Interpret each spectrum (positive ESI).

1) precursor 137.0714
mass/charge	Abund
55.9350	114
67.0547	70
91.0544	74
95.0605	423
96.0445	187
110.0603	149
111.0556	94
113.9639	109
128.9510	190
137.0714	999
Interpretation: Tentative composition C7H9N2O+. A better scan would help confirm this. Retention time: 0.2 min.

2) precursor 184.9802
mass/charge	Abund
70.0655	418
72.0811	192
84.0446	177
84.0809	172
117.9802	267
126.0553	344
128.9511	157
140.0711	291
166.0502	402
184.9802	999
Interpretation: Unassigned. Retention time: 0.4 min.

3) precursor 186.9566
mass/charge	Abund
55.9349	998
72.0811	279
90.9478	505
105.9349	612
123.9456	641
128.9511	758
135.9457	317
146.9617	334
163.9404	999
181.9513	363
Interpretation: Reads as inorganic or metal-containing ion. Retention time: 0.1 min.

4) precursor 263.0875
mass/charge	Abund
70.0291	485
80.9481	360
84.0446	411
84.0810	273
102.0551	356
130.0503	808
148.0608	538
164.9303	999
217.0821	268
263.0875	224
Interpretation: Ion formula C9H15N2O7+; adduct and structure open. Retention time: 0.3 min.

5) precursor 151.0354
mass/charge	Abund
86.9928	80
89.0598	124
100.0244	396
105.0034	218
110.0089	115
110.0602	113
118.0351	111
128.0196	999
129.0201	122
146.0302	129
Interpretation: Reads as magnesium adduct ion (MgC5H7N2O2+). Retention time: 0.1 min.

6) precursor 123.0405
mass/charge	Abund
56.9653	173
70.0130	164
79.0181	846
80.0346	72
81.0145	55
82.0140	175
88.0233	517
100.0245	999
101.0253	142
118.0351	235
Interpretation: Reads as magnesium adduct ion (MgC4H7N2O+). A better scan would help confirm this. Retention time: 0.2 min.

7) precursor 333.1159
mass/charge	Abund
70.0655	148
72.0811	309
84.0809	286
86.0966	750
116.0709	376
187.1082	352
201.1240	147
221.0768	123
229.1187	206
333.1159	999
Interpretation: By mass alone: 116.0709 C5H10NO2+, 86.0966 C5H12N+, 84.0809 C5H10N+, 72.0811 C4H10N+, 70.0655 C4H8N+. Often a marker: 86.0966 (leucine or isoleucine immonium), 84.0809 (lysine or pipecolate immonium), 70.0655 (proline immonium); isomers are possible. Retention time: 0.4 min.

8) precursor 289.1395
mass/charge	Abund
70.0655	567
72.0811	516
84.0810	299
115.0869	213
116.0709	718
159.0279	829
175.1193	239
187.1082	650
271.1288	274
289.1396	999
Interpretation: C12H21N2O6+; most likely C12H20N2O6 as [M+H]+. No structure assigned. Class: Diazines. A better scan would help confirm this. Retention time: 0.3 min.
Structure candidates for C12H20N2O6 [M+H]+, most likely first: 4-[6-(2,3,4-trihydroxybutyl)pyrazin-2-yl]butane-1,2,3-triol, OCC(O)C(O)Cc1cncc(CC(O)C(O)CO)n1 8%; 4-[5-(2,3,4-trihydroxybutyl)pyrazin-2-yl]butane-1,2,3-triol, OCC(O)C(O)Cc1cnc(CC(O)C(O)CO)cn1 (in silico) 6%; 1-[5-(3,4-dihydroxybutyl)pyrazin-2-yl]butane-1,2,3,4-tetrol, OCC(O)CCc1cnc(C(O)C(O)C(O)CO)cn1 4%; not listed 82%

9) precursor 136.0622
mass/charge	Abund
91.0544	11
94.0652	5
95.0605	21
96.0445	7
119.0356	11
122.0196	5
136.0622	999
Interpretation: Tentative composition C5H6N5+. Retention time: 0.3 min.

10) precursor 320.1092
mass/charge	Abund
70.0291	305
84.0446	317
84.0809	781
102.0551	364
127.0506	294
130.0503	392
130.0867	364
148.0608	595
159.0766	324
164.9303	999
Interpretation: Ion formula C11H18N3O8+; adduct and structure open. Retention time: 0.3 min.

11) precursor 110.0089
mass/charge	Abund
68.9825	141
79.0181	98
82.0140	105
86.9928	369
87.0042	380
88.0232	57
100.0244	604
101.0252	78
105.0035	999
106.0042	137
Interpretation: Reads as magnesium adduct ion (MgC3H4NO2+). Retention time: 0.2 min.

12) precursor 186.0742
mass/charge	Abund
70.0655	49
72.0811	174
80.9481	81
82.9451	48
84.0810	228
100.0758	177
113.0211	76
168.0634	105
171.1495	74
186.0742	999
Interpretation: Tentative composition C6H13NNaO4+. This ion alone may not settle the call. Retention time: 0.2 min.

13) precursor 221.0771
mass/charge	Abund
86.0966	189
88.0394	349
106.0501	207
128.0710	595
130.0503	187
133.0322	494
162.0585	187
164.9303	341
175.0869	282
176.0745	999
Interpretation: C7H13N2O6+; most likely C7H12N2O6 as [M+H]+. No structure assigned. Some main peaks are unassigned, so the spectrum may be mixed. Retention time: 0.3 min.

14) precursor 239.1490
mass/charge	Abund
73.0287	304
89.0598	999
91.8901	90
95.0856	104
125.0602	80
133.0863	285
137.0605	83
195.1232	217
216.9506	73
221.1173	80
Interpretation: Tentatively pentaethylene glycol, OCCOCCOCCOCCOCCO (C10H22O6, [M+H]+). Class: Organooxygen compounds. Retention time: 0.1 min.
Structure candidates for C10H22O6 [M+H]+, most likely first: pentaethylene glycol, OCCOCCOCCOCCOCCO 57%; not listed 43%

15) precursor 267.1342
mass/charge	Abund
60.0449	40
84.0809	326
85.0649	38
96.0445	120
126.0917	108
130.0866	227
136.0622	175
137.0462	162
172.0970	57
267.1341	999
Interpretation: Ion formula C13H19N2O4+; adduct and structure open. Class: Carboxylic acids and derivatives. A better scan would help confirm this. Retention time: 0.3 min.
Structure candidates for C13H18N2O4 [M+H]+, most likely first: CC(=O)NC(CCCCn1ccc(=O)cc1)C(=O)O (in silico) 10%; CC(=O)NC(CCCC[n+]1cccc(O)c1)C(=O)[O-] (in silico) 3%; not listed 87%

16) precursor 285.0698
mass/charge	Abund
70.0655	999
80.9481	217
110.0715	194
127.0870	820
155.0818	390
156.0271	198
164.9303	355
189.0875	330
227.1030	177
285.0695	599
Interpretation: Tentatively Asp-Glu, NC(CC(=O)O)C(=O)NC(CCC(=O)O)C(=O)O or a related isomer (C9H14N2O7, [M+Na]+). Retention time: 0.3 min.

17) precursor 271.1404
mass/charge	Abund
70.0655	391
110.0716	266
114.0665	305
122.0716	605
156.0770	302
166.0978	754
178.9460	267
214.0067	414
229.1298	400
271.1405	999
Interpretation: Tentatively CC(=O)NC(CCCNc1nc(O)c(C)[nH]1)C(=O)O (C11H18N4O4, [M+H]+). Class: Carboxylic acids and derivatives. Retention time: 0.3 min.
Structure candidates for C11H18N4O4 [M+H]+, most likely first: CC(=O)NC(CCCNc1nc(O)c(C)[nH]1)C(=O)O 57%; not listed 43%

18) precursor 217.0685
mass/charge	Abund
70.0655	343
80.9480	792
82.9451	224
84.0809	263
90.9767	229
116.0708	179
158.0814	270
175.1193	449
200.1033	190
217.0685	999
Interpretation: By mass alone: 70.0655 C4H8N+. Often a marker: 70.0655 (proline immonium); isomers are possible. Retention time: 0.3 min.

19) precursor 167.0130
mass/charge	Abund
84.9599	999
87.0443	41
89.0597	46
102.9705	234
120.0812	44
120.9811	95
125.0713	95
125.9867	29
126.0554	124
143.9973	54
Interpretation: Reads as calcium adduct ion (CaC5H7N2O2+). Retention time: 0.1 min.

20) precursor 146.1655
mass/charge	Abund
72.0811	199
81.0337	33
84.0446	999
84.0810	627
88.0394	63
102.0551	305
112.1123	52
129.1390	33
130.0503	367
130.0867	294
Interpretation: Ion formula C7H20N3+; adduct and structure open. Some main peaks are unassigned, so the spectrum may be mixed. Retention time: 0.2 min.

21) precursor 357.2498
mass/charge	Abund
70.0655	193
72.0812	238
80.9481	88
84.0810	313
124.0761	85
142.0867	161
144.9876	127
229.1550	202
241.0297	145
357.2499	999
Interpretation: Tentative composition C17H33N4O4+. A better scan would help confirm this. Retention time: 0.2 min.
Structure candidates for C17H32N4O4 [M+H]+, most likely first: Leu-Lys-Pro, CC(C)CC(N)C(=O)NC(CCCCN)C(=O)N1CCCC1C(=O)O 3%; Pro-Lys-Ile, CCC(C)C(NC(=O)C(CCCCN)NC(=O)C1CCCN1)C(=O)O 3%; Lys-Pro-Ile, CCC(C)C(NC(=O)C1CCCN1C(=O)C(N)CCCCN)C(=O)O 3%; Lys-Ile-Pro, CCC(C)C(NC(=O)C(N)CCCCN)C(=O)N1CCCC1C(=O)O 3%; not listed 88%

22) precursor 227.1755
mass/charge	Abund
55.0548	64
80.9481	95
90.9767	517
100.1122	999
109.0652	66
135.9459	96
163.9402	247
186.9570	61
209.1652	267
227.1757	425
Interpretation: Tentative composition C12H23N2O2+. Retention time: 0.1 min.
Structure candidates for C12H22N2O2 [M+H]+, most likely first: 1,8-diazacyclotetradecane-2,7-dione, O=C1CCCCC(=O)NCCCCCCN1 24%; not listed 76%

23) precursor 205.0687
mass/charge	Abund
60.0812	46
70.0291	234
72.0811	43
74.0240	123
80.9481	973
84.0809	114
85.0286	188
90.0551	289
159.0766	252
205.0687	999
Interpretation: By mass alone: 159.0766 C6H11N2O3+, 84.0809 C5H10N+, 74.0240 C2H4NO2+, 70.0291 C3H4NO+. Retention time: 0.2 min.

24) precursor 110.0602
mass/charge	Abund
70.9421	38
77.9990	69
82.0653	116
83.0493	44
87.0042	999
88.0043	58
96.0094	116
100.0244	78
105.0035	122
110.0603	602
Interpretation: Ion formula C6H8NO+; adduct and structure open. A better scan would help confirm this. Some main peaks are unassigned, so the spectrum may be mixed. Retention time: 0.1 min.

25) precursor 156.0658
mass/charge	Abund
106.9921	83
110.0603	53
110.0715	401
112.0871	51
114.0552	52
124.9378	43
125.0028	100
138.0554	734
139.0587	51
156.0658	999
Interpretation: Tentative composition C7H10NO3+. The call may need more than this one scan. Retention time: 0.3 min.

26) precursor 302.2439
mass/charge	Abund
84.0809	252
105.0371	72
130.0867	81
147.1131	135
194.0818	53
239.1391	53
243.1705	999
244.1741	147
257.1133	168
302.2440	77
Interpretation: Tentative composition C15H32N3O3+. Retention time: 0.3 min.

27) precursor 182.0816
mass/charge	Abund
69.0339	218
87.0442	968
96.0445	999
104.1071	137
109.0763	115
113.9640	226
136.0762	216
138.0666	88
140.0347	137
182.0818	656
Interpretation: [M+H]+ of C9H11NO3, probably Tyrosine, NC(Cc1ccc(O)cc1)C(=O)O. A better scan would help confirm this. Retention time: 0.3 min.
Structure candidates for C9H11NO3 [M+H]+, most likely first: Tyrosine, NC(Cc1ccc(O)cc1)C(=O)O 85%; not listed 15%

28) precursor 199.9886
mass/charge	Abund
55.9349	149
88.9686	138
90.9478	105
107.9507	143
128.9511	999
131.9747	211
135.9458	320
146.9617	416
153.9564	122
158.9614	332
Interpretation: Reads as inorganic or metal-containing ion. Retention time: 0.1 min.

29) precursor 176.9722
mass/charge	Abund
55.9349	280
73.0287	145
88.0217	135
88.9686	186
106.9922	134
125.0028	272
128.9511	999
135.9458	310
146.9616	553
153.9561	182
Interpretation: Reads as inorganic or metal-containing ion. Retention time: 0.1 min.

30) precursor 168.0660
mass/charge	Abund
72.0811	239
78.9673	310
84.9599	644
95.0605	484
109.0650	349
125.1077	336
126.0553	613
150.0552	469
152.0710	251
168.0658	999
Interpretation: C8H10NO3+; most likely C8H9NO3 as [M+H]+. No structure assigned. Retention time: 0.3 min.

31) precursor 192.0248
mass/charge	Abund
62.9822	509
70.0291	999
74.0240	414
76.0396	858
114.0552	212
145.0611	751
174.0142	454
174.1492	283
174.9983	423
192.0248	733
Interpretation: Mass differences fit NH3 to 174.9983, H2O to 174.0142, C5H7NO3 to 62.9822. Retention time: 0.3 min.

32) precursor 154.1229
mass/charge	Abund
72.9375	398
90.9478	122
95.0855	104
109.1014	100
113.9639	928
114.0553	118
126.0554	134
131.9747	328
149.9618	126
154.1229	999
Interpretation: Tentative composition C9H16NO+. A better scan would help confirm this. Some main peaks are unassigned, so the spectrum may be mixed. Retention time: 0.2 min.

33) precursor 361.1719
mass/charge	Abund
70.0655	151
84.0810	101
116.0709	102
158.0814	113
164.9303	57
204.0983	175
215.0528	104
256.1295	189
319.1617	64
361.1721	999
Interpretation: Tentative composition C14H25N4O7+. Retention time: 0.3 min.
Structure candidates for C14H24N4O7 [M+H]+, most likely first: CC(=O)NC(CCCN=C1NC(=O)C(CC(O)C(O)CO)N1)C(=O)O (in silico) 18%; not listed 82%

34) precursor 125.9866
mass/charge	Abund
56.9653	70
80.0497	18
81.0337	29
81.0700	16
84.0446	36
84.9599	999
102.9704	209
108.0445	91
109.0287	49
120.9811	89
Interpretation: Reads as calcium adduct ion (CaC3H4NO2+). Retention time: 0.1 min.

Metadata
Species: Mus musculus
Acquired on: Q Exactive
Study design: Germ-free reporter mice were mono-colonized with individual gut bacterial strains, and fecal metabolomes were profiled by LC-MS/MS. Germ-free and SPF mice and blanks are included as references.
Sample metadata: material: feces; treatment: mono-colonized with Bacteroides cellulosilyticus
Data set: Mono-Colonized GF Reporter Mice
